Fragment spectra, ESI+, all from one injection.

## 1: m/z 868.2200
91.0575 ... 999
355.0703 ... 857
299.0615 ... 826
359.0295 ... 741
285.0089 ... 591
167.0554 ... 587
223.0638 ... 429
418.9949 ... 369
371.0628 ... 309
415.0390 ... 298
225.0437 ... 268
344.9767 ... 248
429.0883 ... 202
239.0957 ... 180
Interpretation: Likely siloxane background ion. Observed at 11.9 min.

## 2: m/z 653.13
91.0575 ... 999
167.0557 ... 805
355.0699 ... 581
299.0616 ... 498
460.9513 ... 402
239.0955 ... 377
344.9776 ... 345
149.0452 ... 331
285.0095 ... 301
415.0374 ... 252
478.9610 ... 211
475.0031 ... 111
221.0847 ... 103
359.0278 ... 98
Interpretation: Likely siloxane background ion. Observed at 12.6 min.

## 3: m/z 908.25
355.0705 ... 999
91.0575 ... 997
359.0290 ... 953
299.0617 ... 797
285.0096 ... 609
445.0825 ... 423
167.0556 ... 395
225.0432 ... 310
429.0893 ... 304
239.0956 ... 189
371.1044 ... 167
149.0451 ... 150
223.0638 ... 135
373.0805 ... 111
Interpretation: Likely siloxane background ion. Observed at 12.5 min.

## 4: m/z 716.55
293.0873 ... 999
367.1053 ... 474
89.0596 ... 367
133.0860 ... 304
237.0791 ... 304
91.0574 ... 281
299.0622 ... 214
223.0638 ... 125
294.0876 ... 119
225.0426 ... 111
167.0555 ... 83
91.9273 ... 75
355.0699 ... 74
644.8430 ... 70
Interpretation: Low-mass fragments fit 133.0860 C6H13O3+, 89.0596 C4H9O2+. Observed at 11.3 min.

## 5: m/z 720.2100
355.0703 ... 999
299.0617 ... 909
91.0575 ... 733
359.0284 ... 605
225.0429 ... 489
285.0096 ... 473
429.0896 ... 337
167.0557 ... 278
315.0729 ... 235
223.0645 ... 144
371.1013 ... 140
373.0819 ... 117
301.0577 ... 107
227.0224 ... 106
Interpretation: Likely siloxane background ion. Observed at 12.3 min.

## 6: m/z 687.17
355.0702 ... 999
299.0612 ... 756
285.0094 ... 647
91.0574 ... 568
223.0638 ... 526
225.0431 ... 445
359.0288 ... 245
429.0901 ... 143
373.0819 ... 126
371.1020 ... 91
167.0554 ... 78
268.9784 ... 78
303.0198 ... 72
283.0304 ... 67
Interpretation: Likely siloxane background ion. Observed at 11.2 min.

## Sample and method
Source given for the study: environmental samples
Instrument: Q Exactive
Extract: solid-phase extraction (PPL)
Setting: coral reef, Moorea
Material: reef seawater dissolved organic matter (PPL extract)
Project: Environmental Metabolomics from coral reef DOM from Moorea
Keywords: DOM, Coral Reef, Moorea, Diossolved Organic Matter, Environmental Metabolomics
